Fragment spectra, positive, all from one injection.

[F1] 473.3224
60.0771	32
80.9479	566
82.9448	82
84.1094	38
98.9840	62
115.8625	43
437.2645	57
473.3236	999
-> Tentative composition C27H46NaO5+. This ion alone may not settle the call. Observed at 6.8 min.

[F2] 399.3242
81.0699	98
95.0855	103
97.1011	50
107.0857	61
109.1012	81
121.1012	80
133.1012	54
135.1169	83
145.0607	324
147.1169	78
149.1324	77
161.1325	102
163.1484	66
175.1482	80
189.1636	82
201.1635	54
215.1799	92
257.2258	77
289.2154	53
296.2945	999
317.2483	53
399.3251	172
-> Ion formula C27H43O2+; adduct and structure open. May be an in-source fragment. Some main peaks are unassigned, so the spectrum may be mixed. Observed at 6.8 min.

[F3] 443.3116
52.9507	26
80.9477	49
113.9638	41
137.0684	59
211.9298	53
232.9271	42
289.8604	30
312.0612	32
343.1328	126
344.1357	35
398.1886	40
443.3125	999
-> Tentative composition C26H44NaO4+. This ion alone may not settle the call. Observed at 6.9 min.

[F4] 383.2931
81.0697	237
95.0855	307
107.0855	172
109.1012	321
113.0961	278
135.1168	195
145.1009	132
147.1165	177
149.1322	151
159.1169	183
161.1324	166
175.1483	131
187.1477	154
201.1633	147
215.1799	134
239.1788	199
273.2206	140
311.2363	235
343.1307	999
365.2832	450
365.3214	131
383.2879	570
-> Losses from the precursor: H2O to 365.2832. Fragments with one fitting formula: 113.0961 C7H13O+, 109.1012 C8H13+, 95.0855 C7H11+. Formula: undetermined. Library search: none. Observed at 7.0 min.

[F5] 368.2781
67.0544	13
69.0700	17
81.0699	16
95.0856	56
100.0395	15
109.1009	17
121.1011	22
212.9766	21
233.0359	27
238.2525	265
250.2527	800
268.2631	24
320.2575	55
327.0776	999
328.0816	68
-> Tentative composition C21H38NO4+. (p = 0.82). Observed at 7.0 min.

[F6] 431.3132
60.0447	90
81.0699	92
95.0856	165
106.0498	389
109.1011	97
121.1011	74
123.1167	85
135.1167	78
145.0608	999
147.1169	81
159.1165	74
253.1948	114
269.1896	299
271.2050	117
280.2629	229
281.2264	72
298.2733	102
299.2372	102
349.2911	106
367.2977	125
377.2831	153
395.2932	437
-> Losses from the precursor: 2 H2O to 395.2932, 3 H2O to 377.2831, CH2O2 + H2O to 367.2977. Ion formula C27H43O4+; adduct and structure open. This scan alone may not settle the call. Observed at 7.1 min.

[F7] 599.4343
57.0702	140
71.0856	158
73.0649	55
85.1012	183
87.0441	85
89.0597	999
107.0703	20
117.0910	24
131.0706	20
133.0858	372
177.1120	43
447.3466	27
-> Tentatively CCCCCCCCCCOCCOCCOCCOCCOCCOCCOCCOCCOCCOCCO or a related isomer (C30H62O11, [M+H]+). Class: Organooxygen compounds. (p = 0.61). Observed at 7.2 min.
Candidates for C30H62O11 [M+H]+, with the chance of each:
- CCCCCCCCCCOCCOCCOCCOCCOCCOCCOCCOCCOCCOCCO, p=61%
- CCCCCCC(CCC)OCCOCCOCCOCCOCCOCCOCCOCCOCCOCCO, p=3%
- not listed, p=36%

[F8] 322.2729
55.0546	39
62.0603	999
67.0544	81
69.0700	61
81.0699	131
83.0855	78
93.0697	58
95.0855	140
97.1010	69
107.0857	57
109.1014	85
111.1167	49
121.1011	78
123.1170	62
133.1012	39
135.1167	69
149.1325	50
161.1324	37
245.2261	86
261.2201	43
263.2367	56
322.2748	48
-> A weak lead: NAE 18:3, C20H35NO2, [M+H]+. (p = 0.97). Observed at 7.3 min.

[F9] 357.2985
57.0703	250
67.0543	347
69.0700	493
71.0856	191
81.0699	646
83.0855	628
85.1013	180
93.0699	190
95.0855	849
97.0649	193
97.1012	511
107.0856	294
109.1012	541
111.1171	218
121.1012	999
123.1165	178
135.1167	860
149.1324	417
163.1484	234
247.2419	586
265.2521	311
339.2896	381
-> Losses from the precursor: H2O to 339.2896. A weak lead: MG 18:1, C21H40O4, [M+H]+. (p = 0.51). Observed at 7.3 min.

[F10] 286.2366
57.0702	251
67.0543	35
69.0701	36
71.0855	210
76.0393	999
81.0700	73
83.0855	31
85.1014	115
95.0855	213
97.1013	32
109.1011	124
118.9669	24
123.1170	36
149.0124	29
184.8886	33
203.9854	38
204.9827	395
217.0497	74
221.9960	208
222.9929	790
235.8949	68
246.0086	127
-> Tentatively Gly-C14:0, CCCCCCCCCCCCCC(=O)NCC(=O)O or a related isomer (C16H31NO3, [M+H]+). Class: Carboxylic acids and derivatives. (p = 0.62). Observed at 7.3 min.
Candidates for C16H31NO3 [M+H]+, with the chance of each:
- Gly-C14:0, CCCCCCCCCCCCCC(=O)NCC(=O)O, p=62%
- not listed, p=38%

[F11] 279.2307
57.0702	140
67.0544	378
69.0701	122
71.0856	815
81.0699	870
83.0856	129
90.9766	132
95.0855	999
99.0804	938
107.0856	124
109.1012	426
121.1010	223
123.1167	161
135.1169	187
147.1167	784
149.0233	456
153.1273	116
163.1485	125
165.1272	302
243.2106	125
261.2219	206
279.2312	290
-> Losses from the precursor: H2O to 261.2219, 2 H2O to 243.2106. Ion formula C18H31O2+; adduct and structure open. Class: Fatty Acyls. (p = 1.00). Observed at 7.5 min.

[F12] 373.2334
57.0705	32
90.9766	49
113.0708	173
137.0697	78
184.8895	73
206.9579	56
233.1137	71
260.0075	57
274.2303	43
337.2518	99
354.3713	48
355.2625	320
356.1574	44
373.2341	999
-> Tentative composition C21H34NaO4+. This ion alone may not settle the call. Observed at 7.5 min.

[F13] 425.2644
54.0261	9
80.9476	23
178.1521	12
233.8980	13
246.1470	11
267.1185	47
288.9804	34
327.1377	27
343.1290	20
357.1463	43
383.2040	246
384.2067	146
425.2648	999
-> Ion formula C25H38NaO4+; adduct and structure open. This ion alone may not settle the call. Observed at 7.5 min.

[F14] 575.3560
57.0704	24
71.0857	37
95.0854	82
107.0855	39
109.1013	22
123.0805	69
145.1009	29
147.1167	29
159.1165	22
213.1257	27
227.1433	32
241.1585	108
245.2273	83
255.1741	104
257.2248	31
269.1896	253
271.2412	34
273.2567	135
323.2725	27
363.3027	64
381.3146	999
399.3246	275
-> Losses from the precursor: C6H8O6 to 399.3246. Fragments with one fitting formula: 123.0805 C8H11O+, 95.0854 C7H11+. Formula: undetermined. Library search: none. Observed at 7.6 min.

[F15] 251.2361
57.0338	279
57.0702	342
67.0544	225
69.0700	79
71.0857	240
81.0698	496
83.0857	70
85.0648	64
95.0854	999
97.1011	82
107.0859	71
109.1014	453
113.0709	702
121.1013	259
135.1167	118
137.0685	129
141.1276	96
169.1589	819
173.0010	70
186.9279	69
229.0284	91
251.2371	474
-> C17H31O+; most likely C17H30O as [M+H]+. No structure assigned. Class: Organooxygen compounds. (p = 0.82). Observed at 7.6 min.
Candidates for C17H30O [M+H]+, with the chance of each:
- CCCCCCCCC(=O)C=CC1CCCCC1 (in silico), p=11%
- not listed, p=89%

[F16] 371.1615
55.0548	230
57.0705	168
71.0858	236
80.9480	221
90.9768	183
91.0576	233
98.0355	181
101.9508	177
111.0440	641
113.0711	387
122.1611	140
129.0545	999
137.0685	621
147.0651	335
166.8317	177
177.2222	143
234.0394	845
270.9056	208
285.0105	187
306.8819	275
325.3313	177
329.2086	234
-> Fragments with one fitting formula: 129.0545 C6H9O3+, 113.0711 C5H9N2O+, 111.0440 C6H7O2+. Formula: undetermined. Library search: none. Observed at 7.6 min.

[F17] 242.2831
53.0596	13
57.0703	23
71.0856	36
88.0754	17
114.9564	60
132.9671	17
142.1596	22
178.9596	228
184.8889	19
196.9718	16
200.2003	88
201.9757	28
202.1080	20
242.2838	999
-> Fragments with one fitting formula: 142.1596 C9H20N+, 71.0856 C5H11+, 57.0703 C4H9+. Formula: undetermined. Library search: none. Observed at 7.9 min.

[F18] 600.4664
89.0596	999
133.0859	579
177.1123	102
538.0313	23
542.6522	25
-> [M+NH4]+ of C30H62O10; probably Polidocanol, CCCCCCCCCCCCOCCOCCOCCOCCOCCOCCOCCOCCOCCO or a near isomer. Class: Organooxygen compounds. (p = 0.88). Observed at 8.0 min.
Candidates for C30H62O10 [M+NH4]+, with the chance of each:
- Polidocanol, CCCCCCCCCCCCOCCOCCOCCOCCOCCOCCOCCOCCOCCO, p=88%
- not listed, p=12%

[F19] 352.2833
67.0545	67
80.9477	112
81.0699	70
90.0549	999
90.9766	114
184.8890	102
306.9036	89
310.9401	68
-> A weak lead: FA 18:2 amide of alanine, C21H37NO3, [M+H]+. (p = 0.66). Observed at 8.0 min.

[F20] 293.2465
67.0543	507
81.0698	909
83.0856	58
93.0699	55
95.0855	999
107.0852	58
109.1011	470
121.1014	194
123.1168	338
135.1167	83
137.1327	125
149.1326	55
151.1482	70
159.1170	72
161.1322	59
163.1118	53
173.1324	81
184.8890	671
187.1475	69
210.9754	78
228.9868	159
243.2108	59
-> A weak lead: FA 18:3 methyl ester, C19H32O2, [M+H]+. (p = 0.57). Observed at 8.0 min.

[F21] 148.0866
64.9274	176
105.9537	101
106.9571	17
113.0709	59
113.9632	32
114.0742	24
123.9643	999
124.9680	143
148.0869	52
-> Tentative composition C8H10N3+. This ion alone may not settle the call. Some main peaks are unassigned, so the spectrum may be mixed. Observed at 8.1 min.

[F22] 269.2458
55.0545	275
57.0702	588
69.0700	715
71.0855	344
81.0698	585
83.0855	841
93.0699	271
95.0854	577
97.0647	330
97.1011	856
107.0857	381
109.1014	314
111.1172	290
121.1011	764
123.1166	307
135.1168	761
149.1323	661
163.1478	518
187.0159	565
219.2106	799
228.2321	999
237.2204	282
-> Losses from the precursor: CH4O to 237.2204. Ion formula C17H33O2+; adduct and structure open. Class: Fatty Acyls. (p = 1.00). Observed at 8.1 min.
Candidates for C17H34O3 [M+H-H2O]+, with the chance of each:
- methyl 7-hydroxyhexadecanoate, CCCCCCCCCC(O)CCCCCC(=O)OC, p=7%
- methyl 10-hydroxyhexadecanoate, CCCCCCC(O)CCCCCCCCC(=O)OC, p=7%
- methyl 8-hydroxyhexadecanoate, CCCCCCCCC(O)CCCCCCC(=O)OC, p=6%
- methyl 6-hydroxyhexadecanoate, CCCCCCCCCCC(O)CCCCC(=O)OC, p=5%
- methyl 9-hydroxyhexadecanoate, CCCCCCCC(O)CCCCCCCC(=O)OC, p=3%
- not listed, p=72%

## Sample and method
Sample origin: Felis margarita
MS platform: Q Exactive
Extract: 50% methanol
Method: LC-MS/MS, Q Exactive, DDA
Material: feces
Title: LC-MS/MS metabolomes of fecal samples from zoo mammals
